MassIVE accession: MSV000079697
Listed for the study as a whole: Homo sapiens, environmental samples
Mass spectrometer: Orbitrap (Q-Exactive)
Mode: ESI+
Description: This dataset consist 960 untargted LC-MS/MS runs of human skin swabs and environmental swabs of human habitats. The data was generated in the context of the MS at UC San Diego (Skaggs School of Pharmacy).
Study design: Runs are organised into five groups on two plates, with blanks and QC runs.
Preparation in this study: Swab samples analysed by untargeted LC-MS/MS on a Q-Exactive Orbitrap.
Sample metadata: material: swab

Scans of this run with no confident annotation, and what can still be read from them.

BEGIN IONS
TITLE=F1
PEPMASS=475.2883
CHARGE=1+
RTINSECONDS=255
81.070 3 C6H9+
83.050 2 C5H7O+
83.086 8 C6H11+
87.045 5 C4H7O2+
89.060 20
93.070 2 C7H9+
95.086 3 C7H11+
97.065 1 C6H9O+
99.044 2 C5H7O2+
100.076 2
101.060 4 C5H9O2+
101.097 3 C6H13O+
103.076 4 C5H11O2+
107.086 2 C8H11+
109.101 1 C8H13+
111.044 3 C6H7O2+
117.091 2 C6H13O2+
121.101 2 C9H13+
123.081 1 C8H11O+
125.096 3 C8H13O+
128.071 4
129.055 2 C6H9O3+
130.050 2
133.086 9
133.103 1
143.118 5
165.091 1 C10H13O2+
177.112 3
189.114 2
227.131 2
262.165 6
371.240 5 C24H35OS+
372.246 1
429.282 16 C27H41O2S+ loss of CH2O2
430.285 4
475.287 100 C28H43O4S+ precursor
END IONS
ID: Tentative composition C28H43O4S+. This scan alone may not settle the call.
Possible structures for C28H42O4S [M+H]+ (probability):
CSC(=O)CCC1(C)C(C)CCC2(C)C3CCC4(C)CCC(C)(C(=O)O)CC4C3=CC(=O)C12: 0.10
other: 0.90

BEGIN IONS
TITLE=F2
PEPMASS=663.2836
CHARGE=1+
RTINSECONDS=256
83.050 3
89.060 7 C4H9O2+
101.060 4
111.044 10 C6H7O2+
129.055 3
133.086 3
155.070 44 C8H11O3+
156.073 4
173.081 100 C8H13O4+
174.084 9
217.107 13 C10H17O5+
345.154 32 C16H25O8+
346.157 7
517.227 6 C24H37O12+
518.231 2
END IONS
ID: Tentative composition C30H47O16+. This ion alone may not settle the call.

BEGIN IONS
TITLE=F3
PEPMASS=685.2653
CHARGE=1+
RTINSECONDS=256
83.086 6 C6H11+
87.045 12 C4H7O2+
89.060 39 C4H9O2+
101.060 6 C5H9O2+
103.039 4 C4H7O3+
103.076 4 C5H11O2+
111.044 4 C6H7O2+
115.076 5 C6H11O2+
117.091 25 C6H13O2+
125.096 3 C8H13O+
131.070 7 C6H11O3+
133.086 19
143.118 9
155.070 11 C8H11O3+
169.047 9 C6H10NaO4+
173.081 14 C8H13O4+
175.133 9 C9H19O3+
177.112 6
195.062 5 C8H12NaO4+
201.160 3
217.107 3 C10H17O5+
227.142 7
240.232 50
241.235 9
303.191 8
341.120 38 C14H22NaO8+
342.124 6
343.295 5
361.233 6
367.136 15 C16H24NaO8+
368.139 4
513.194 22 C22H34NaO12+
514.197 6
539.209 17 C24H36NaO12+
540.213 5
685.267 100 C30H46NaO16+ precursor
END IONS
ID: Ion C30H46NaO16+, likely [M+Na]+ of C30H46O16; structure open. Likely class: Carboxylic acids and derivatives. This ion alone may not settle the call.

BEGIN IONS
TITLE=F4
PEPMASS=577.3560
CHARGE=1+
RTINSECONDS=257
87.045 2
89.060 6 C4H9O2+
133.086 3
447.292 1
487.324 3 C24H48NaO8+ loss of C3H6O3
505.334 64 C24H50NaO9+ loss of C3H4O2
506.338 21
507.340 3
577.355 100 C27H54NaO11+ precursor
END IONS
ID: Ion C27H54NaO11+, likely [M+Na]+ of C27H54O11; structure open. This ion alone may not settle the call.

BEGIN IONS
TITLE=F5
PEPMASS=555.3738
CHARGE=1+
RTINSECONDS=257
87.045 3
89.060 9 C4H9O2+
103.076 18 C5H11O2+
115.076 4 C6H11O2+
117.091 17 C6H13O2+
131.070 100 C6H11O3+
132.074 7
133.086 5
175.133 5 C9H19O3+
189.112 4
447.346 2
END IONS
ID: Tentative composition C27H55O11+.

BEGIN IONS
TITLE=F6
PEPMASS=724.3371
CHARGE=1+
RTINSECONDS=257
83.050 4
83.086 3
89.060 6 C4H9O2+
101.060 3
111.044 12 C6H7O2+
127.075 2
129.055 3
133.086 3
155.070 54 C8H11O3+
156.074 5
173.081 100 C8H13O4+
174.084 9
199.096 2
217.107 37 C10H17O5+
218.110 4
345.154 40 C16H25O8+
346.157 7
389.180 12 C18H29O9+
390.183 3
517.227 9 C24H37O12+
518.231 3
561.253 3
689.300 5 C32H49O16+ loss of H2O + NH3
690.303 3
END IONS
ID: Ion C32H54NO17+, likely [M+NH4]+ of C32H50O17; structure open. Likely class: Carboxylic acids and derivatives.

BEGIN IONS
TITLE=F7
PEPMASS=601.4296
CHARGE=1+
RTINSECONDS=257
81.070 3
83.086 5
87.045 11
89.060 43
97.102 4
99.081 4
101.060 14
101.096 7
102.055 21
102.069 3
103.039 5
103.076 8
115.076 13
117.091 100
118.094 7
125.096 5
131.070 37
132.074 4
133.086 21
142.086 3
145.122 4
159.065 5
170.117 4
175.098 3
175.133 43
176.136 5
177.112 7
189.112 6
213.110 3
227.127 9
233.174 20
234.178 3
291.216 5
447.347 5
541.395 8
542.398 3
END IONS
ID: Low-mass fragments fit 131.070 C6H11O3+, 117.091 C6H13O2+, 115.076 C6H11O2+, 103.076 C5H11O2+, 103.039 C4H7O3+, 102.055 C4H8NO2+, 101.096 C6H13O+, 101.060 C5H9O2+, 89.060 C4H9O2+, 87.045 C4H7O2+, 83.086 C6H11+.

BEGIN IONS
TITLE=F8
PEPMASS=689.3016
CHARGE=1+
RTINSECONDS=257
83.050 7 C5H7O+
83.086 3
87.045 5 C4H7O2+
89.060 18 C4H9O2+
101.060 7 C5H9O2+
103.039 2
111.044 18 C6H7O2+
113.060 2
117.091 4
127.075 5 C7H11O2+
129.055 6 C6H9O3+
133.086 10
155.070 74 C8H11O3+
156.074 7
173.081 100 C8H13O4+
174.084 9
177.112 3
199.096 2
217.107 15 C10H17O5+
227.127 3
345.154 34 C16H25O8+
346.157 7
689.298 4 C32H49O16+ precursor
END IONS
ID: Tentative composition C32H49O16+.
Possible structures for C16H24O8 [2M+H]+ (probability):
1,4,11,14-tetraoxacycloicosane-5,10,15,20-tetrone, O=C1CCCCC(=O)OCCOC(=O)CCCCC(=O)OCCO1: 0.30
other: 0.70

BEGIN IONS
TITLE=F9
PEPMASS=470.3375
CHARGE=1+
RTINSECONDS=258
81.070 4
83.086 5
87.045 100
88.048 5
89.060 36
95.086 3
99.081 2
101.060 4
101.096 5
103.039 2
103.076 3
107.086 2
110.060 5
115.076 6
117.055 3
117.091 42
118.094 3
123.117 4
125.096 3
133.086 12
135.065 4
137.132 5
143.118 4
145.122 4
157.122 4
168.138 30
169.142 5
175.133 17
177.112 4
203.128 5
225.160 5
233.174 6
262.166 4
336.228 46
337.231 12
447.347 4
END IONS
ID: Low-mass fragments fit 137.132 C10H17+, 117.091 C6H13O2+, 115.076 C6H11O2+, 110.060 C6H8NO+, 101.096 C6H13O+, 89.060 C4H9O2+, 87.045 C4H7O2+, 83.086 C6H11+.

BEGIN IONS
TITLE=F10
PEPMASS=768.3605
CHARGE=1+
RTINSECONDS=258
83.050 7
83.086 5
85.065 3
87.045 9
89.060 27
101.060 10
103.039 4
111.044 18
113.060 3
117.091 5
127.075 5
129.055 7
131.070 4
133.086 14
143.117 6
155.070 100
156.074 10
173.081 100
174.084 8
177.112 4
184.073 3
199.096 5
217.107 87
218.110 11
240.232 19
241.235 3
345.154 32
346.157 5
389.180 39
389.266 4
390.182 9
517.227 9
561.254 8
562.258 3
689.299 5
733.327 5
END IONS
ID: Low-mass fragments fit 111.044 C6H7O2+, 101.060 C5H9O2+, 89.060 C4H9O2+, 87.045 C4H7O2+, 83.086 C6H11+, 83.050 C5H7O+.

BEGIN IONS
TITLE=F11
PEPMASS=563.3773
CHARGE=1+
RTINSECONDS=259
80.055 1
81.070 1 C6H9+
83.086 3 C6H11+
87.045 4 C4H7O2+
89.060 14 C4H9O2+
95.086 1 C7H11+
97.102 2 C7H13+
101.060 3 C5H9O2+
101.096 1 C6H13O+
102.068 1
103.039 1 C4H7O3+
103.076 2 C5H11O2+
107.086 1 C8H11+
111.044 1 C6H7O2+
115.076 1 C6H11O2+
117.091 1 C6H13O2+
125.096 3 C8H13O+
129.055 1 C6H9O3+
131.070 1 C6H11O3+
133.086 6
143.118 2
145.123 1 C8H17O2+
152.143 1
175.097 1 C8H15O4+
177.112 2
189.112 3 C9H17O4+
213.110 2 C9H18NaO4+
227.127 6 C12H19O4+
245.137 1 C10H22NaO5+
359.169 2
373.185 1
383.206 1
397.222 1
401.217 2
415.232 2
563.376 100 C27H56NaO10+ precursor
END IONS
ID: Ion C27H56NaO10+, likely [M+Na]+ of C27H56O10; structure open. This ion alone may not settle the call.

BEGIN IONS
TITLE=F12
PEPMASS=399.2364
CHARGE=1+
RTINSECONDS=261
79.055 13 C6H7+
81.070 31 C6H9+
83.050 8 C5H7O+
83.086 43 C6H11+
85.065 8 C5H9O+
89.060 16 C4H9O2+
93.070 16 C7H9+
95.086 26 C7H11+
97.102 70 C7H13+
101.060 14 C5H9O2+
107.086 27 C8H11+
109.101 100 C8H13+
110.105 10
111.044 18 C6H7O2+
111.081 15 C7H11O+
114.092 8
119.086 12 C9H11+
121.101 12 C9H13+
123.081 8 C8H11O+
123.117 9 C9H15+
125.096 74 C8H13O+
126.101 9
129.055 10 C6H9O3+
135.080 14 C9H11O+
137.096 9 C9H13O+
143.120 13
153.091 9 C9H13O2+
155.107 13 C9H15O2+
171.101 13 C9H15O3+
173.117 22 C9H17O3+
175.098 8
186.149 9
189.112 61 C9H17O4+
227.127 44 C12H19O4+
254.248 10
399.238 67 C21H35O7+ precursor
END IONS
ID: Ion C21H35O7+, likely [M+H]+ of C21H34O7; structure open.

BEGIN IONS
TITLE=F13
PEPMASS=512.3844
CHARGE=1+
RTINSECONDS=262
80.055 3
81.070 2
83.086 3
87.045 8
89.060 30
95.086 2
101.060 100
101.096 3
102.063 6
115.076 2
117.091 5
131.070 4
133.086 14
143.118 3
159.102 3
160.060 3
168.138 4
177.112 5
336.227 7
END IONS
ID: Low-mass fragments fit 117.091 C6H13O2+, 101.060 C5H9O2+, 89.060 C4H9O2+, 87.045 C4H7O2+.

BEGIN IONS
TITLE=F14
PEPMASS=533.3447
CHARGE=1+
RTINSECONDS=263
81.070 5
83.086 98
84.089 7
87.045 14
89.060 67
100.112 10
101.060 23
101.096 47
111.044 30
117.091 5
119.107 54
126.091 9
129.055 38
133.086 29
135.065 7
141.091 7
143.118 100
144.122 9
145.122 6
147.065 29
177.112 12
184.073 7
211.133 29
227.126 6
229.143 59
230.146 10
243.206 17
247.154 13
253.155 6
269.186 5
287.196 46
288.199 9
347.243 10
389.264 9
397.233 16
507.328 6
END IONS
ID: Low-mass fragments fit 126.091 C7H12NO+, 119.107 C6H15O2+, 117.091 C6H13O2+, 111.044 C6H7O2+, 101.096 C6H13O+, 101.060 C5H9O2+, 100.112 C6H14N+, 89.060 C4H9O2+, 87.045 C4H7O2+, 83.086 C6H11+, 81.070 C6H9+.

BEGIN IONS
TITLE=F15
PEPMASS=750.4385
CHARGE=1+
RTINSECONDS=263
81.070 7 C6H9+
83.086 14 C6H11+
87.045 26 C4H7O2+
88.040 9 C3H6NO2+
89.060 100 C4H9O2+
101.060 26 C5H9O2+
101.096 15 C6H13O+
103.039 10 C4H7O3+
111.044 6 C6H7O2+
115.076 14 C6H11O2+
117.055 7 C5H9O3+
117.091 84 C6H13O2+
118.094 6
125.096 7 C8H13O+
131.070 8 C6H11O3+
133.086 51
135.065 11 C5H11O4+
143.120 8
145.122 8 C8H17O2+
149.071 15
155.070 19 C8H11O3+
173.081 20 C8H13O4+
175.097 8 C8H15O4+
175.133 30 C9H19O3+
177.112 14
184.073 6
189.113 6 C9H17O4+
227.131 7
233.175 11 C12H25O4+
265.118 7
309.108 10
345.155 7 C16H25O8+
367.149 25 C29H19+
447.347 9 C28H47O4+
679.464 8
707.456 9
END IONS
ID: Tentative composition C40H64NO12+. This ion alone may not settle the call.

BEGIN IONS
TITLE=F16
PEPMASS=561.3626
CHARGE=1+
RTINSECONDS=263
83.086 8 C6H11+
87.045 3 C4H7O2+
89.060 14 C4H9O2+
97.102 3 C7H13+
101.060 3 C5H9O2+
101.096 2 C6H13O+
111.081 4 C7H11O+
125.060 2 C7H9O2+
125.096 5 C8H13O+
129.055 1 C6H9O3+
133.086 7
139.075 3 C8H11O2+
143.070 5 C7H11O3+
143.118 2
145.122 1 C8H17O2+
157.086 4 C8H13O3+
175.096 7 C8H15O4+
177.112 2
189.112 4 C9H17O4+
199.096 5 C10H15O4+
213.112 16 C11H17O4+
214.115 2
227.127 9 C12H19O4+
228.131 2
229.144 1 C12H21O4+
231.122 2 C11H19O5+
245.138 2 C12H21O5+
369.190 2
373.185 2 C16H30NaO8+
383.205 2
387.200 4 C17H32NaO8+
401.216 3 C18H34NaO8+
507.258 2
525.268 3
543.279 2
561.360 100 C27H54NaO10+ precursor
END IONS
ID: Ion C27H54NaO10+, likely [M+Na]+ of C27H54O10; structure open. This ion alone may not settle the call.
